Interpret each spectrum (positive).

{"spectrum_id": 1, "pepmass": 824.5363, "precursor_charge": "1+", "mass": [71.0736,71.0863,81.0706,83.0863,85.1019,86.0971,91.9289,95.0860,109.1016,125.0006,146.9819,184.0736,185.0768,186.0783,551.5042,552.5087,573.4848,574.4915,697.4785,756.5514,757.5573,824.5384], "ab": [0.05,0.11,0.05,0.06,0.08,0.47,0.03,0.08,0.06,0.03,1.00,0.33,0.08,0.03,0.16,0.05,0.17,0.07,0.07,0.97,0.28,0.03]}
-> Fragments with one fitting formula: 109.1016 C8H13+, 95.0860 C7H11+, 86.0971 C5H12N+, 85.1019 C6H13+, 83.0863 C6H11+, 71.0863 C5H11+. No confident formula. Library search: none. Elutes at 510 s.

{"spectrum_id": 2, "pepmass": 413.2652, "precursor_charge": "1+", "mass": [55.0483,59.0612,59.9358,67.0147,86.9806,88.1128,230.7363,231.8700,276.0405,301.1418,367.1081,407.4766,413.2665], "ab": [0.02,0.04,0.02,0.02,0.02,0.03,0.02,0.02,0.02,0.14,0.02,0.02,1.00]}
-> The ion is C24H38NaO4+. A better scan would help confirm this. Elutes at 510 s.

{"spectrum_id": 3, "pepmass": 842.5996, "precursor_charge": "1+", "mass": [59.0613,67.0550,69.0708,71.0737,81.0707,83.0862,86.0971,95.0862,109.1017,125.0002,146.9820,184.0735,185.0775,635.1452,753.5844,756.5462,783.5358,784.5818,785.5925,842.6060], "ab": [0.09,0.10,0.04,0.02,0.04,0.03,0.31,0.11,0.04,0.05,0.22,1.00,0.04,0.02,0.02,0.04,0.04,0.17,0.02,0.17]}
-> Fragments with one fitting formula: 95.0862 C7H11+, 86.0971 C5H12N+, 67.0550 C5H7+, 59.0613 C2H7N2+. No confident formula. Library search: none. Elutes at 510 s.

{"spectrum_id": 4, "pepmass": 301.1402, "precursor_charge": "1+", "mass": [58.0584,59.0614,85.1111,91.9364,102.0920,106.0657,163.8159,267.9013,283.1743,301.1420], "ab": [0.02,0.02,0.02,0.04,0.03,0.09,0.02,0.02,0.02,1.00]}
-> Ion formula probably C16H22NaO4+. May be an in-source fragment. Elutes at 512 s.

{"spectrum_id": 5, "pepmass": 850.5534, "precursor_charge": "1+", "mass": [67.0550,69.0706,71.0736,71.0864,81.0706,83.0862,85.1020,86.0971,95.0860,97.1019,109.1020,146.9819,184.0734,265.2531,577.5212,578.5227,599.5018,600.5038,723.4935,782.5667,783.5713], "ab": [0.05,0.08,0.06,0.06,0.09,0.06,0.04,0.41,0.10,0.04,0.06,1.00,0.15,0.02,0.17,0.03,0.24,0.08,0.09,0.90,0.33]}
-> Fragments with one fitting formula: 109.1020 C8H13+, 95.0860 C7H11+, 86.0971 C5H12N+, 83.0862 C6H11+, 81.0706 C6H9+, 71.0864 C5H11+, 69.0706 C5H9+. No confident formula. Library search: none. Elutes at 513 s.

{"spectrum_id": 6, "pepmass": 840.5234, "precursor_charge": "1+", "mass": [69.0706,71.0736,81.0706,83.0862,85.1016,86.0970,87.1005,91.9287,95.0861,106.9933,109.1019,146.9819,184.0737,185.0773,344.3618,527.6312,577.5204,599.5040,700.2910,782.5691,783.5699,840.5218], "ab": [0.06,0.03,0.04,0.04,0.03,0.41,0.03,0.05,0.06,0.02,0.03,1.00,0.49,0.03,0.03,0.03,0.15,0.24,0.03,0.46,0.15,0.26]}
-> Fragments with one fitting formula: 95.0861 C7H11+, 86.0970 C5H12N+, 69.0706 C5H9+. No confident formula. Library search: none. Elutes at 515 s.

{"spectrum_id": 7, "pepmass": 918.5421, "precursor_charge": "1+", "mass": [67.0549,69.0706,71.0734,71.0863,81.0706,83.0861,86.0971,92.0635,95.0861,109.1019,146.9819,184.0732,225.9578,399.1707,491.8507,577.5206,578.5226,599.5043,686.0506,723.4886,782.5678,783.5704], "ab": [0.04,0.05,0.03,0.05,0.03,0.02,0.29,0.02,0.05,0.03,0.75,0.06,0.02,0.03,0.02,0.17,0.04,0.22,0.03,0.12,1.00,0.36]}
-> Fragments with one fitting formula: 95.0861 C7H11+, 86.0971 C5H12N+, 71.0863 C5H11+. No confident formula. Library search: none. Elutes at 515 s.

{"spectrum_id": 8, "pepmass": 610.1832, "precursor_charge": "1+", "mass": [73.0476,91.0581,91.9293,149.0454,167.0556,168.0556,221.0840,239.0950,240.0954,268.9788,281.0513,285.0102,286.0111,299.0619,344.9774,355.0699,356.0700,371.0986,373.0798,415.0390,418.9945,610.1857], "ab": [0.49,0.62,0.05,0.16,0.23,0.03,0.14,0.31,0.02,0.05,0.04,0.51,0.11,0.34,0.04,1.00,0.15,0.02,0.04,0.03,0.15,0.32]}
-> Reads as siloxane background ion. (p = 0.95). Elutes at 519 s.

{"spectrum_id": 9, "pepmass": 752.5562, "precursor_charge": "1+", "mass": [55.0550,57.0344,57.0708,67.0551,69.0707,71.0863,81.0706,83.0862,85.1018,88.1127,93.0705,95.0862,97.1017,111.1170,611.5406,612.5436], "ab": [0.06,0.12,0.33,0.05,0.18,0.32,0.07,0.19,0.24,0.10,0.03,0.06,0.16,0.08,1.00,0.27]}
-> Ion formula probably C43H79NO7P+. Likely class: Glycerophospholipids. (p = 0.77). Elutes at 523 s.
Peak formulas, by exact mass: m/z 611.5406 C41H71O3+; m/z 111.1170 C8H15+; m/z 97.1017 C7H13+; m/z 95.0862 C7H11+; m/z 88.1127 C5H14N+; m/z 85.1018 C6H13+; m/z 83.0862 C6H11+; m/z 81.0706 C6H9+; m/z 71.0863 C5H11+; m/z 69.0707 C5H9+; m/z 67.0551 C5H7+; m/z 57.0708 C4H9+; m/z 57.0344 C3H5O+; m/z 55.0550 C4H7+

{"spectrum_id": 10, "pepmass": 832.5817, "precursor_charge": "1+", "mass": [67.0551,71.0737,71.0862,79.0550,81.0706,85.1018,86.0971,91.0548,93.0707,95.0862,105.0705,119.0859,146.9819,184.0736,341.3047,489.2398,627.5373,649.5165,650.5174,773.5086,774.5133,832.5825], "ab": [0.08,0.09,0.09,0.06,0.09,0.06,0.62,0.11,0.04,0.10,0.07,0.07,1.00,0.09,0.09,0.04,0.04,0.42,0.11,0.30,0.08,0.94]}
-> Ion formula probably C46H84NNaO8P+. Likely class: Glycerophospholipids. (p = 0.85). Elutes at 524 s.
Peak formulas, by exact mass: m/z 832.5825 C46H84NNaO8P+ (precursor); m/z 146.9819 C2H5NaO4P+; m/z 119.0859 C9H11+; m/z 105.0705 C8H9+; m/z 95.0862 C7H11+; m/z 93.0707 C7H9+; m/z 91.0548 C7H7+; m/z 86.0971 C5H12N+; m/z 85.1018 C6H13+; m/z 81.0706 C6H9+; m/z 79.0550 C6H7+; m/z 71.0862 C5H11+; m/z 67.0551 C5H7+

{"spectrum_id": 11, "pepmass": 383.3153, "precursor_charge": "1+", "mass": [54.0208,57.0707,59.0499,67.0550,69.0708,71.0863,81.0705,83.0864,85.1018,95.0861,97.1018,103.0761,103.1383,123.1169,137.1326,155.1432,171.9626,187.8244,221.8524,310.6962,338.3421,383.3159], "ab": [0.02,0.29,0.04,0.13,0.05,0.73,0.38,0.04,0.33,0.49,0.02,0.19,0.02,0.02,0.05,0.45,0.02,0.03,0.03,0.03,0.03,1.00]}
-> Ion C23H43O4+, likely [M+H-H2O]+ of C23H44O5; structure open. Likely class: Glycerolipids. (p = 0.71). Elutes at 525 s.
Peak formulas, by exact mass: m/z 383.3159 C23H43O4+ (precursor); m/z 155.1432 C10H19O+; m/z 137.1326 C10H17+; m/z 103.0761 C5H11O2+; m/z 95.0861 C7H11+; m/z 85.1018 C6H13+; m/z 83.0864 C6H11+; m/z 81.0705 C6H9+; m/z 71.0863 C5H11+; m/z 69.0708 C5H9+; m/z 67.0550 C5H7+; m/z 59.0499 C3H7O+; m/z 57.0707 C4H9+

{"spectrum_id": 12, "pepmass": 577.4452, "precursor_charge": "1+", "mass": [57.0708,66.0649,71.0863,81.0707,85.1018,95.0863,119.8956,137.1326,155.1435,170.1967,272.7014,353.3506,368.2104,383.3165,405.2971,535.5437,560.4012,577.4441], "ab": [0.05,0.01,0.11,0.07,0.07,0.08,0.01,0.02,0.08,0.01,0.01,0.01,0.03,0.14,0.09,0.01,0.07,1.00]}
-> Ion formula probably C33H62NaO6+. Elutes at 525 s.
Peak formulas, by exact mass: m/z 577.4441 C33H62NaO6+ (precursor); m/z 155.1435 C10H19O+; m/z 137.1326 C10H17+; m/z 95.0863 C7H11+; m/z 85.1018 C6H13+; m/z 81.0707 C6H9+; m/z 71.0863 C5H11+; m/z 57.0708 C4H9+

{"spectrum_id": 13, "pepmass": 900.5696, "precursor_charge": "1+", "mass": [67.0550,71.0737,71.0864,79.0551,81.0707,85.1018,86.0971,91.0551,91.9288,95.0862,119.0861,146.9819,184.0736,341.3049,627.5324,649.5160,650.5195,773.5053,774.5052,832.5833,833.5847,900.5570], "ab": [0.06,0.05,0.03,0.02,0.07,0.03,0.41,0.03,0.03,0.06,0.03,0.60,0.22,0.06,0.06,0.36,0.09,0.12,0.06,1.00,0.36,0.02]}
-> Fragments with one fitting formula: 95.0862 C7H11+, 86.0971 C5H12N+, 81.0707 C6H9+, 67.0550 C5H7+. No confident formula. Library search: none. Elutes at 527 s.

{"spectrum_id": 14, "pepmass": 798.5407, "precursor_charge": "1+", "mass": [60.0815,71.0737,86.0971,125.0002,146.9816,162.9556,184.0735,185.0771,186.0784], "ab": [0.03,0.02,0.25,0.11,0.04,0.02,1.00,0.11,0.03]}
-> Likely the lipid PC 34:1 (C42H82NO8P, [M+K]+). This ion alone may not settle the call. (p = 0.84). Elutes at 527 s.
Peak formulas, by exact mass: m/z 86.0971 C5H12N+

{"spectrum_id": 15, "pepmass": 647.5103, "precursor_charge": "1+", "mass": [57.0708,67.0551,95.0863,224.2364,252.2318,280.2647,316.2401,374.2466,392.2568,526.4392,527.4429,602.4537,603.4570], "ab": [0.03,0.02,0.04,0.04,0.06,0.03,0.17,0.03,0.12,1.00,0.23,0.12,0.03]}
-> Losses from the precursor: C2H7N to 602.4537. Tentative formulas, best first: C37H67N4O5+ (90% of fragment height). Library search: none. Elutes at 529 s.

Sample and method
Organism or sample type: Homo sapiens
Extract: chloroform/methanol (2:1)
Material: plasma
Title: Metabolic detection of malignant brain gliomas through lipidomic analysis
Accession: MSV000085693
